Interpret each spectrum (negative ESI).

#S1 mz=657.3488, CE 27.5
[59.014, 3.7]
[71.014, 3.3]
[83.050, 4.9] <C5H7O->
[89.024, 2.1]
[101.024, 2.9]
[163.113, 3.6]
[165.129, 2.4]
[183.139, 5.4] <C11H19O2->
[209.118, 100.0] <C12H17O3->
[210.122, 3.6]
[211.134, 88.0] <C12H19O3->
[212.137, 3.1]
[227.129, 16.1] <C12H19O4->
[235.082, 2.8]
[253.093, 10.0] <C9H17O8->
[447.223, 3.2]
Likely formula C33H54O13 ([M-H]-, ion C33H53O13-).

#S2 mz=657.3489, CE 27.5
[59.014, 4.7] <C2H3O2->
[71.014, 2.5]
[83.050, 3.9]
[89.025, 2.0]
[101.024, 3.2]
[163.113, 2.9]
[165.128, 2.4]
[183.139, 6.7] <C11H19O2->
[193.123, 2.1]
[209.118, 87.2] <C12H17O3->
[210.121, 2.0]
[211.134, 100.0] <C12H19O3->
[212.137, 3.5]
[227.129, 13.5] <C12H19O4->
[235.082, 3.4]
[253.093, 8.9] <C9H17O8->
[447.225, 4.7] <C21H35O10->
Likely formula C33H54O13 ([M-H]-, ion C33H53O13-).

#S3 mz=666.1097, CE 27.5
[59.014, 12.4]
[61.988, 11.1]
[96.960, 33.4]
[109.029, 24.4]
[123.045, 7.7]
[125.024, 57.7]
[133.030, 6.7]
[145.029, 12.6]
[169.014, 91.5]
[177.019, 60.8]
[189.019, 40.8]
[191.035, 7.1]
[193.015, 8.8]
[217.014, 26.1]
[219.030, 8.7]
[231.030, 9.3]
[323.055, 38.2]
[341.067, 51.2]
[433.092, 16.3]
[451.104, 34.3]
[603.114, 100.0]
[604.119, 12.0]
Low-mass fragments fit 125.024 C6H5O3-, 123.045 C7H7O2-, 109.029 C6H5O2-, 59.014 C2H3O2-.

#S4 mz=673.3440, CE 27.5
[59.014, 2.5]
[83.050, 4.7] <C5H7O->
[163.113, 3.9]
[165.128, 2.4]
[209.118, 100.0] <C12H17O3->
[210.122, 4.6]
[227.129, 14.7] <C12H19O4->
[253.093, 5.9] <C9H17O8->
Ion formula probably C33H53O14-.

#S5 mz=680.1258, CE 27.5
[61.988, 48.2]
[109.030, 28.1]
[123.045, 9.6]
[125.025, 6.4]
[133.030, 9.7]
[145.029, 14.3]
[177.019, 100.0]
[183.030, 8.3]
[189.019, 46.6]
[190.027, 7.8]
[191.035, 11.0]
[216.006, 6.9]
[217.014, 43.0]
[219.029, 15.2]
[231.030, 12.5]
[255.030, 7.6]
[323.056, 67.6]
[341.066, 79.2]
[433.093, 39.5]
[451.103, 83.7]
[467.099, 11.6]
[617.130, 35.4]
Ranked ion formulas (unconfirmed): C32H26NO16-, score 0.75. Assuming C32H26NO16-: fragments: 467.099 C24H19O10-, 451.103 C24H19O9-, 433.093 C24H17O8-, 341.066 C18H13O7-, 323.056 C18H11O6-, 231.030 C12H7O5-, 219.029 C11H7O5-, 191.035 C10H7O4-, 183.030 C8H7O5-, 177.019 C9H5O4-, 145.029 C9H5O2-, 133.030 C8H5O2-, 125.025 C6H5O3-, 123.045 C7H7O2-, 109.030 C6H5O2-.

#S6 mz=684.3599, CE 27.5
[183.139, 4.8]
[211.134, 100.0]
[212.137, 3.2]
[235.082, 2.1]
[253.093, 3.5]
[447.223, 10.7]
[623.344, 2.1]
Ranked ion formulas (unconfirmed): C34H54NO13-, score 0.86. Assuming C34H54NO13-: fragment formulas: 447.223 C21H35O10-, 211.134 C12H19O3-, 183.139 C11H19O2-.

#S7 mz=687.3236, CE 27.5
[59.014, 10.2] <C2H3O2->
[61.988, 46.4]
[71.014, 11.0] <C3H3O2->
[83.050, 8.0] <C5H7O->
[85.030, 3.6] <C4H5O2->
[89.024, 5.6] <C3H5O3->
[101.024, 7.5] <C4H5O3->
[113.025, 3.3]
[161.045, 4.6] <C6H9O5->
[163.113, 7.6] <C11H15O->
[169.123, 41.7] <C10H17O2->
[171.103, 11.2] <C9H15O3->
[197.118, 44.3] <C11H17O3->
[207.102, 5.2] <C12H15O3->
[209.118, 84.4] <C12H17O3->
[210.122, 3.7]
[223.097, 5.2] <C12H15O4->
[225.113, 7.5] <C12H17O4->
[227.128, 9.9] <C12H19O4->
[253.093, 8.7] <C9H17O8->
[373.258, 4.6]
[687.321, 100.0] <C33H51O15- (precursor)>
Ion formula probably C33H51O15-.

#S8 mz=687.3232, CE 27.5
[59.014, 13.9] <C2H3O2->
[61.988, 3.1]
[69.035, 4.2] <C4H5O->
[71.014, 5.7] <C3H3O2->
[83.050, 6.0] <C5H7O->
[89.025, 2.2]
[101.024, 3.7] <C4H5O3->
[103.015, 4.7]
[113.024, 1.9]
[125.097, 2.6] <C8H13O->
[151.112, 2.2]
[161.097, 4.1] <C11H13O->
[163.113, 5.0] <C11H15O->
[171.102, 2.2]
[179.108, 7.6] <C11H15O2->
[197.118, 39.0] <C11H17O3->
[209.118, 61.0] <C12H17O3->
[210.122, 3.0]
[223.097, 2.1]
[227.128, 5.1] <C12H19O4->
[253.094, 2.6] <C9H17O8->
[687.323, 100.0] <C33H51O15- (precursor)>
Likely formula C33H52O15 ([M-H]-, ion C33H51O15-).

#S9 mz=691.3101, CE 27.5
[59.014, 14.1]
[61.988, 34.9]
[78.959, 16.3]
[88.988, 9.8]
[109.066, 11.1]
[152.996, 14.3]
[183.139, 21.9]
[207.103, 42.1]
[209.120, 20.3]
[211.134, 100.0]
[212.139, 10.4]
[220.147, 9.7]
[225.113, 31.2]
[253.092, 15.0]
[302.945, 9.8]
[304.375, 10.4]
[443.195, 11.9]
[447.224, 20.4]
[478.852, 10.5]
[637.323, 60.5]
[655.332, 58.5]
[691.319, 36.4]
Precursor loses HCl to 655.332. Low-mass fragments fit 109.066 C7H9O-, 59.014 C2H3O2-.

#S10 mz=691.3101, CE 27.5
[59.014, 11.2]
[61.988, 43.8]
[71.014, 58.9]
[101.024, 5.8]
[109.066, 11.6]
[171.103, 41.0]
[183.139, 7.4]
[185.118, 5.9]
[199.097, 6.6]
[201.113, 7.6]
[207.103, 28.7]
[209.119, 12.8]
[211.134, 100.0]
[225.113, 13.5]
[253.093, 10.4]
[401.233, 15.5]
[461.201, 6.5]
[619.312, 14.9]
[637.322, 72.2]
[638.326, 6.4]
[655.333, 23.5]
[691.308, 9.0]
Precursor loses HCl to 655.333. Low-mass fragments fit 171.103 C9H15O3-, 109.066 C7H9O-, 101.024 C4H5O3-, 71.014 C3H3O2-, 59.014 C2H3O2-.

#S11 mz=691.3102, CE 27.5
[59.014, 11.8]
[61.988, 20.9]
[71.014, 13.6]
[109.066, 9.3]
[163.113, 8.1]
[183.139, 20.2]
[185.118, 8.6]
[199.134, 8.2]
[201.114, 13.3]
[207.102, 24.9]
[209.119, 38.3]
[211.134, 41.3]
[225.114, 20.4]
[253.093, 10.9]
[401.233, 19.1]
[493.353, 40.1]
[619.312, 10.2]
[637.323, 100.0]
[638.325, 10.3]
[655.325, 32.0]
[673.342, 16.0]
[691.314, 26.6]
Low-mass fragments fit 163.113 C11H15O-, 109.066 C7H9O-, 71.014 C3H3O2-, 59.014 C2H3O2-.

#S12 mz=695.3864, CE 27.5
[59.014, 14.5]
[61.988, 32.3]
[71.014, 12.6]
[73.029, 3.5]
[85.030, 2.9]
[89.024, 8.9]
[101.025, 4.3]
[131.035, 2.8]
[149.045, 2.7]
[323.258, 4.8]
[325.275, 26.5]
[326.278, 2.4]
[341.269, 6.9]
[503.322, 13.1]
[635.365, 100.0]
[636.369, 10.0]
Precursor loses C2H4O2 to 635.365. Low-mass fragments fit 89.024 C3H5O3-, 71.014 C3H3O2-, 59.014 C2H3O2-.

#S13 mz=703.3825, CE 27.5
[78.959, 100.0] <O3P->
[150.989, 42.6] <C3H3O7->
[160.882, 52.4]
[510.016, 54.2]
Ion formula probably C35H60O12P-.

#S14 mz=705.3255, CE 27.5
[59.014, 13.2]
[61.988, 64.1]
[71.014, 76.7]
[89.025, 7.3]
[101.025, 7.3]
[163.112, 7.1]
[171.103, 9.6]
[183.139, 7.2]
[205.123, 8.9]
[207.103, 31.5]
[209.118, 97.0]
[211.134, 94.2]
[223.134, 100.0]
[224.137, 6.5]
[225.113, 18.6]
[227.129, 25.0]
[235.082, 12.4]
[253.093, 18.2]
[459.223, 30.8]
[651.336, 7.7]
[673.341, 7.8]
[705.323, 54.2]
Ranked ion formulas (unconfirmed): C35H49N2O13-, score 0.08. Low-mass fragments fit 171.103 C9H15O3-, 101.025 C4H5O3-, 89.025 C3H5O3-, 71.014 C3H3O2-, 59.014 C2H3O2-.

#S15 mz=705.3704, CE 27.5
[59.014, 3.3]
[61.988, 100.0]
[71.014, 3.4]
[83.050, 2.5]
[101.024, 2.3]
[163.113, 2.3]
[165.128, 4.2] <C11H17O->
[183.139, 34.7] <C11H19O2->
[209.118, 35.5] <C12H17O3->
[210.121, 2.2]
[211.135, 3.7]
[227.129, 6.0] <C12H19O4->
[253.093, 3.4]
[673.344, 39.8] <C33H53O14- (loss of CH4O)>
[674.345, 5.5]
[705.370, 3.7] <C34H57O15- (precursor)>
Ion formula probably C34H57O15-.

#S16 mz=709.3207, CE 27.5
[59.014, 9.0] <C2H3O2->
[61.988, 8.8]
[71.014, 12.3] <C3H3O2->
[89.024, 4.5] <C3H5O3->
[101.025, 6.5] <C4H5O3->
[109.066, 19.1] <C7H9O->
[163.113, 9.0] <C11H15O->
[183.139, 13.8] <C11H19O2->
[207.103, 53.1] <C12H15O3->
[209.118, 10.8] <C12H17O3->
[211.134, 100.0] <C12H19O3->
[212.137, 4.5]
[225.113, 32.4] <C12H17O4->
[235.082, 6.8] <C9H15O7->
[253.093, 11.6] <C9H17O8->
[391.248, 3.6]
[401.233, 7.3] <C18H38ClO7->
[419.242, 3.7]
[461.203, 10.5] <C21H33O11->
[637.322, 9.4]
[655.333, 13.3] <C33H51O13- (loss of H3ClO)>
[656.340, 6.0]
A weak lead: MGDG 24:4;O4, C33H54O14, [M+Cl]-.

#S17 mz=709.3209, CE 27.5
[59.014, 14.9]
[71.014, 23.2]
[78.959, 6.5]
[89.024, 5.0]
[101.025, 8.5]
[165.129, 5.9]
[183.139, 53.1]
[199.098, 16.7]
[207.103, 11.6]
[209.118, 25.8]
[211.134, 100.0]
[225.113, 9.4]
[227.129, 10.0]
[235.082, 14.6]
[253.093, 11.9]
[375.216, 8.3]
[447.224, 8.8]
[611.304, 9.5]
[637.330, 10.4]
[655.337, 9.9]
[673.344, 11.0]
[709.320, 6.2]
Precursor loses HCl to 673.344. Low-mass fragments fit 165.129 C11H17O-, 101.025 C4H5O3-, 71.014 C3H3O2-, 59.014 C2H3O2-.

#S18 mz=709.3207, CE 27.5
[59.014, 10.4] <C2H3O2->
[61.988, 41.7]
[71.014, 13.7] <C3H3O2->
[89.024, 4.1] <C3H5O3->
[97.029, 2.9]
[101.024, 3.8]
[109.066, 14.7] <C7H9O->
[163.113, 8.1] <C11H15O->
[181.123, 2.8]
[183.139, 7.0] <C11H19O2->
[207.103, 43.0] <C12H15O3->
[209.118, 6.1] <C12H17O3->
[211.134, 100.0] <C12H19O3->
[212.137, 6.6]
[225.113, 23.4] <C12H17O4->
[235.082, 4.0] <C9H15O7->
[253.092, 11.7] <C9H17O8->
[401.232, 5.6] <C18H38ClO7->
[461.203, 6.1] <C21H33O11->
[637.321, 5.4]
[655.334, 11.2] <C33H51O13- (loss of H3ClO)>
[656.340, 5.8]
Ion formula probably C33H54ClO14-.

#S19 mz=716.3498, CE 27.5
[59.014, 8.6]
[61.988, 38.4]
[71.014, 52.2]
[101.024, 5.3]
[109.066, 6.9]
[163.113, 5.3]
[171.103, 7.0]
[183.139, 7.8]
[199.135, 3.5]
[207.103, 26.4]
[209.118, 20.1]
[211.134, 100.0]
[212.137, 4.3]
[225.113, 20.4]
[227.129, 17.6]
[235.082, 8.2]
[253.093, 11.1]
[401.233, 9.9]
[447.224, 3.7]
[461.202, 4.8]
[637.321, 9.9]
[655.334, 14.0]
Ranked ion formulas (unconfirmed): C34H54NO15-, score 0.87. Assuming C34H54NO15-: fragments: 655.334 C33H51O13-, 461.202 C21H33O11-, 401.233 C24H33O5-, 253.093 C9H17O8-, 235.082 C9H15O7-, 227.129 C12H19O4-, 225.113 C12H17O4-, 211.134 C12H19O3-, 209.118 C12H17O3-, 207.103 C12H15O3-, 183.139 C11H19O2-, 171.103 C9H15O3-, 163.113 C11H15O-, 109.066 C7H9O-, 101.024 C4H5O3-, 71.014 C3H3O2-, 59.014 C2H3O2-.

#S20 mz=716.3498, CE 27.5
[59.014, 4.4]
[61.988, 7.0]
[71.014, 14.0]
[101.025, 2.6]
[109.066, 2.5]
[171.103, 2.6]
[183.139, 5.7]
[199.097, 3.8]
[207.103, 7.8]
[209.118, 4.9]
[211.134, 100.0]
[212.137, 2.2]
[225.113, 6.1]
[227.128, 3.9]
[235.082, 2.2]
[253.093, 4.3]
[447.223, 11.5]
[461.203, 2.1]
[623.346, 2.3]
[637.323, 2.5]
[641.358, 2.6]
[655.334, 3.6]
Ranked ion formulas (unconfirmed): C34H54NO15-, score 0.86. Assuming C34H54NO15-: main product ions: 447.223 C21H35O10-, 253.093 C9H17O8-, 225.113 C12H17O4-, 211.134 C12H19O3-, 209.118 C12H17O3-, 207.103 C12H15O3-, 183.139 C11H19O2-, 71.014 C3H3O2-, 59.014 C2H3O2-.

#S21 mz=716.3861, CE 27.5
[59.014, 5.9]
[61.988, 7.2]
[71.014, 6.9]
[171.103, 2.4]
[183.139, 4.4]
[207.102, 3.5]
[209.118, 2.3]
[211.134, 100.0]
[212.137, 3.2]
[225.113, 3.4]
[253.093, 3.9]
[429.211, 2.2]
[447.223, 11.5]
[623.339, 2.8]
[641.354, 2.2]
Low-mass fragments fit 71.014 C3H3O2-, 59.014 C2H3O2-.

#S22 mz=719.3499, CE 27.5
[59.014, 10.3] <C2H3O2->
[61.988, 39.6]
[71.014, 9.5] <C3H3O2->
[81.034, 2.4]
[83.050, 10.6] <C5H7O->
[85.030, 2.9]
[89.024, 2.3]
[101.024, 7.3] <C4H5O3->
[113.024, 2.8]
[161.046, 3.0]
[163.113, 5.0] <C11H15O->
[165.129, 4.4] <C11H17O->
[169.123, 49.1] <C10H17O2->
[170.127, 3.5]
[197.118, 55.1] <C11H17O3->
[209.118, 100.0] <C12H17O3->
[210.121, 7.2]
[227.128, 11.5] <C12H19O4->
[253.093, 7.3] <C9H17O8->
[687.324, 49.3] <C33H51O15- (loss of CH4O)>
[688.330, 7.8]
[719.350, 82.0] <C34H55O16- (precursor)>
Ion formula probably C34H55O16-.

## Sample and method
Organism listed for the study: Bergenia purpurascens
MS platform: Q Exactive
Dataset: Reference metabolome of Bergenia purpurascens, several tissues, redundant spectra removed
